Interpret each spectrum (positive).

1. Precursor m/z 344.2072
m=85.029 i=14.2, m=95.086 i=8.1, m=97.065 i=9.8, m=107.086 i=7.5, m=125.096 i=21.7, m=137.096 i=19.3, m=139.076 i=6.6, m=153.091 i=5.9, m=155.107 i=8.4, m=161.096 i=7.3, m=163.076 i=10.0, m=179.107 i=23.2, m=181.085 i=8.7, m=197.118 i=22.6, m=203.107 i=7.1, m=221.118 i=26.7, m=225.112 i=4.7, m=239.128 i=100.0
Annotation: Ion C17H30NO6+, likely [M+NH4]+ of C17H26O6; structure open. (p = 0.78). RT = 360 s.
Annotated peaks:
  85.029 C4H5O2+
  95.086 C7H11+
  97.065 C6H9O+
  107.086 C8H11+
  125.096 C8H13O+
  137.096 C9H13O+
  139.076 C8H11O2+
  153.091 C9H13O2+
  155.107 C9H15O2+
  161.096 C11H13O+
  163.076 C10H11O2+
  179.107 C11H15O2+
  181.085 C10H13O3+
  197.118 C11H17O3+
  225.112 C12H17O4+
  239.128 C13H19O4+

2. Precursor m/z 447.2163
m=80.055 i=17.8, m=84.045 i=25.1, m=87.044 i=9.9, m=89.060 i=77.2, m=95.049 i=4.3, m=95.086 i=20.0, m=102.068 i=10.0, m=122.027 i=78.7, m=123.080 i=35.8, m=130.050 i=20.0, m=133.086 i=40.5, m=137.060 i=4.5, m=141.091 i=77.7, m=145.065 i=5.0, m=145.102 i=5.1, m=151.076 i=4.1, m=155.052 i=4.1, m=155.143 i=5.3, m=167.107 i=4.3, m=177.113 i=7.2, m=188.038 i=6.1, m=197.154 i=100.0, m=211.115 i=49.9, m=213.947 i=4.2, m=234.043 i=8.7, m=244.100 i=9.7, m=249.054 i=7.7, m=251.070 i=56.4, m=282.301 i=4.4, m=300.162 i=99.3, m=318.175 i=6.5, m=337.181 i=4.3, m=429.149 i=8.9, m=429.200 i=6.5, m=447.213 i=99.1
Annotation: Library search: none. Ranked ion formulas (unconfirmed): C20H35N2O7S+, score 0.57. Under C20H35N2O7S+: fragments: 300.162 C15H26NO3S+, 251.070 C8H15N2O5S+, 249.054 C8H13N2O5S+, 244.100 C11H18NO3S+, 211.115 C12H19OS+, 197.154 C12H21O2+, 188.038 C7H10NO3S+, 177.113 C8H17O4+, 167.107 C10H15O2+, 155.143 C10H19O+, 155.052 C8H11OS+, 151.076 C9H11O2+, 145.102 C11H13+, 145.065 C10H9O+, 141.091 C8H13O2+, 137.060 C8H9O2+, 133.086 C6H13O3+, 130.050 C5H8NO3+, 123.080 C8H11O+, 122.027 C3H8NO2S+, 95.086 C7H11+, 95.049 C6H7O+, 89.060 C4H9O2+, 87.044 C4H7O2+, 84.045 C4H6NO+. RT = 364 s

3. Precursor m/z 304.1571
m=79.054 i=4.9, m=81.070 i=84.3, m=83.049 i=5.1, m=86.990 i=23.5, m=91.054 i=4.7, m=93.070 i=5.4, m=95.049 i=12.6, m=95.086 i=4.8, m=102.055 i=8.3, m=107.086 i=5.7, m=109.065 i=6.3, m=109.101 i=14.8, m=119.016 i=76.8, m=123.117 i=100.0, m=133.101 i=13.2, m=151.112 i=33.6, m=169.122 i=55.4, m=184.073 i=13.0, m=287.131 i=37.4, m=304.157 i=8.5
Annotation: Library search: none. Ranked ion formulas (unconfirmed): C14H26NO4S+, score 0.85. Under C14H26NO4S+: assigned ions: 287.131 C14H23O4S+, 169.122 C10H17O2+, 151.112 C10H15O+, 133.101 C10H13+, 123.117 C9H15+, 119.016 C4H7O2S+, 109.101 C8H13+, 109.065 C7H9O+, 107.086 C8H11+, 102.055 C4H8NO2+, 95.086 C7H11+, 95.049 C6H7O+, 93.070 C7H9+, 91.054 C7H7+, 86.990 C3H3OS+, 83.049 C5H7O+, 81.070 C6H9+, 79.054 C6H7+. Losses from the precursor: NH3 to 287.131. RT = 367 s

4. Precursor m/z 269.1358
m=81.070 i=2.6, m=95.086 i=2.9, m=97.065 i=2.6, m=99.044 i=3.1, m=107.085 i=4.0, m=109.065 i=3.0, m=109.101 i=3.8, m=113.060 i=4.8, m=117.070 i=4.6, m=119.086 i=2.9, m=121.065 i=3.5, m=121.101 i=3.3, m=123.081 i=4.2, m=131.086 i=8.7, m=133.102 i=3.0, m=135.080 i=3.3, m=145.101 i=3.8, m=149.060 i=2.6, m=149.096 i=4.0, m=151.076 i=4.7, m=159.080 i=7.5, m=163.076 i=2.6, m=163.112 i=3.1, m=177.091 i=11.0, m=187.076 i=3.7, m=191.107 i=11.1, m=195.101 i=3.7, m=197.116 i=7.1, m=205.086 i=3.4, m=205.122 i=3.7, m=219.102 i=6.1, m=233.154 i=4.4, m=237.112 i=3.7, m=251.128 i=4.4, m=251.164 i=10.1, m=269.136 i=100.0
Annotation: Tentative composition C12H22NaO5+. Another ion of the same compound would help confirm this. (p = 0.84). RT = 371 s.
Annotated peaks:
  81.070 C6H9+
  95.086 C7H11+
  97.065 C6H9O+
  99.044 C5H7O2+
  107.085 C8H11+
  109.065 C7H9O+
  109.101 C8H13+
  113.060 C6H9O2+
  117.070 C9H9+
  119.086 C9H11+
  121.065 C8H9O+
  121.101 C9H13+
  123.081 C8H11O+
  131.086 C10H11+
  133.102 C10H13+
  135.080 C9H11O+
  145.101 C11H13+
  149.060 C9H9O2+
  149.096 C10H13O+
  151.076 C9H11O2+
  159.080 C11H11O+
  163.076 C10H11O2+
  163.112 C11H15O+
  177.091 C11H13O2+ (loss of CH9NaO3)
  191.107 C12H15O2+ (loss of H7NaO3)
  195.101 C11H15O3+ (loss of CH7NaO2)
  197.116 C9H18NaO3+ (loss of C3H4O2)
  269.136 precursor

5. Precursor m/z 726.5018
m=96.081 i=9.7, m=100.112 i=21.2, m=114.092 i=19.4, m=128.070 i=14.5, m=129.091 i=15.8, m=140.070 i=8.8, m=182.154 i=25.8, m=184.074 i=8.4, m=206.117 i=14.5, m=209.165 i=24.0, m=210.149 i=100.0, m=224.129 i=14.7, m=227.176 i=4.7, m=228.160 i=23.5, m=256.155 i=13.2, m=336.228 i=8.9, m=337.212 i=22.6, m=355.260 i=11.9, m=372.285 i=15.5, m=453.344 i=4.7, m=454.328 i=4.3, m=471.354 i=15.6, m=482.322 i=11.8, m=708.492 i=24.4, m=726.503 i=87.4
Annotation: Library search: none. No confident formula. Losses from the precursor: H2O to 708.492. Low-mass fragments fit 129.091 C7H13O2+, 128.070 C6H10NO2+, 114.092 C6H12NO+, 100.112 C6H14N+, 96.081 C6H10N+. RT = 372 s

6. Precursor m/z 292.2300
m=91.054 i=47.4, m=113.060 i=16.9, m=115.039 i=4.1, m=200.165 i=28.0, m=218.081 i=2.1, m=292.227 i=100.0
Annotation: Ion C18H30NO2+, likely [M+H]+ of C18H29NO2; structure open. (p = 0.70). RT = 375 s.
Annotated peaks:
  91.054 C7H7+
  113.060 C6H9O2+
  200.165 C11H22NO2+ (loss of C7H8)
  292.227 precursor

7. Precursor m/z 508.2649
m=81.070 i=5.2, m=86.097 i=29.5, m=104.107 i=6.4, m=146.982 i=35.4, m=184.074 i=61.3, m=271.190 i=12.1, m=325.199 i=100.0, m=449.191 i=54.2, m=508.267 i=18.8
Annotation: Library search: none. Ranked ion formulas (unconfirmed): C21H44NNaO9P+, score 0.90. The first would be C21H44NO9P as [M+Na]+. Under C21H44NNaO9P+: assigned ions: 449.191 C18H35NaO9P+, 325.199 C16H30NaO5+, 271.190 C15H27O4+, 146.982 C2H5NaO4P+, 104.107 C5H14NO+, 86.097 C5H12N+, 81.070 C6H9+. Losses from the precursor: C3H9N to 449.191. RT = 385 s

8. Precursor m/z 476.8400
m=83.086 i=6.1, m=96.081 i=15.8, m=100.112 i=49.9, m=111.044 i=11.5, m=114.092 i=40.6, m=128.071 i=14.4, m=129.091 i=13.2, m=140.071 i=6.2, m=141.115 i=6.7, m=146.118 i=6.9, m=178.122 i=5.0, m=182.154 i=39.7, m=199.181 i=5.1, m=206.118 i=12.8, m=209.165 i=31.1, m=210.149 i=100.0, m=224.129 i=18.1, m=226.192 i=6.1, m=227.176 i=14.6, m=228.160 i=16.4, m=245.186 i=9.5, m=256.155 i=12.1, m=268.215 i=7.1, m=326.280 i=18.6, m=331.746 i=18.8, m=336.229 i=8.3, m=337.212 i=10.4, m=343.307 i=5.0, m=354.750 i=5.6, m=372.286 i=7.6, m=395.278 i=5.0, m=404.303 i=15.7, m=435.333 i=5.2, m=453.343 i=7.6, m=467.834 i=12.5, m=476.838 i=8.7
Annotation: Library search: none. No confident formula. Low-mass fragments fit 146.118 C7H16NO2+, 140.071 C7H10NO2+, 129.091 C7H13O2+, 128.071 C6H10NO2+, 114.092 C6H12NO+, 111.044 C6H7O2+, 100.112 C6H14N+, 96.081 C6H10N+, 83.086 C6H11+. RT = 387 s

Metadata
Organism or sample type: Pseudo-nitzschia subpacifica
Instrument: Q-Exactive
Material: culture dissolved organic matter
Extract: unfiltered
Project: Pseudonitzschia Metabolomes
